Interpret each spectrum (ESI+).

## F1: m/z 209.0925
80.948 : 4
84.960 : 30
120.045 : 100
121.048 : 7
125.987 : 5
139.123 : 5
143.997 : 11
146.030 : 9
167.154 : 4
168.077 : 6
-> Low-mass fragments fit 168.077 C7H10N3O2+. Ranked ion formulas (unconfirmed): C10H13N2O3+ 0.14. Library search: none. Elutes at 337 s.

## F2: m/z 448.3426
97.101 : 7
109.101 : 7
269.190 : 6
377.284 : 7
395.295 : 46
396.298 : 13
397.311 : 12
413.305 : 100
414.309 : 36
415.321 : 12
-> [M+NH4]+ of C27H42O4; a weak lead is CC(CCCC(C)C1CCC2C3C(O)CC4=CC(=O)CCC4(C)C3CCC12C)C(=O)O or something close to it. Estimated probability 0.57. Elutes at 334 s.
Peak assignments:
413.305 C27H41O3+
395.295 C27H39O2+
377.284 C27H37O+
109.101 C8H13+
97.101 C7H13+
Chance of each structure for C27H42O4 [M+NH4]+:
CC(CCCC(C)C1CCC2C3C(O)CC4=CC(=O)CCC4(C)C3CCC12C)C(=O)O 27%
not listed 73%

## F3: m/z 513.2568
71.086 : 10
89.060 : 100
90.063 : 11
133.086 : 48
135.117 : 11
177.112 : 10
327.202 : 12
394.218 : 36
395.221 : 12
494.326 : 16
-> Low-mass fragments fit 135.117 C10H15+, 133.086 C6H13O3+, 89.060 C4H9O2+, 71.086 C5H11+. Formula: undetermined. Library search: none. Elutes at 359 s.

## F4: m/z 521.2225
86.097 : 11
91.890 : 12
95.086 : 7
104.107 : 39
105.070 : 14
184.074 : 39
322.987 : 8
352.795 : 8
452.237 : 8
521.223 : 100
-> Low-mass fragments fit 105.070 C8H9+, 104.107 C5H14NO+, 95.086 C7H11+, 86.097 C5H12N+. Formula: undetermined. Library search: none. Elutes at 325 s.

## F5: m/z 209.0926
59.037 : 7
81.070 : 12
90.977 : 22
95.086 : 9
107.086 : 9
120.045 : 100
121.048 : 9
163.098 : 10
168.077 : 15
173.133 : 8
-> Best ion formula, uncertain: C10H13N2O3+. Estimated probability 0.53. Elutes at 426 s.
Peak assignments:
120.045 C7H6NO+
107.086 C8H11+
95.086 C7H11+
81.070 C6H9+
Chance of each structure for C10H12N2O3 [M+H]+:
4-Aminobenzoyl-(beta)-alanine, Nc1ccc(C(=O)NCCC(=O)O)cc1 21%
not listed 79%

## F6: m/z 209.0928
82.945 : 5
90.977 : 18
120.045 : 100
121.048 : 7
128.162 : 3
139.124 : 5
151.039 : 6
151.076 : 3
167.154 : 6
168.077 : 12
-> Low-mass fragments fit 168.077 C7H10N3O2+. Ranked ion formulas (unconfirmed): C10H13N2O3+ 0.18. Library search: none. Elutes at 401 s.

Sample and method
Source: Homo sapiens
MS platform: Q Exactive
Preparation in this study: Fecal samples analysed by untargeted LC-MS on a Q Exactive.
Sample: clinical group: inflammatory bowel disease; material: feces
Title: IBD Stool Samples Metabolomics
MassIVE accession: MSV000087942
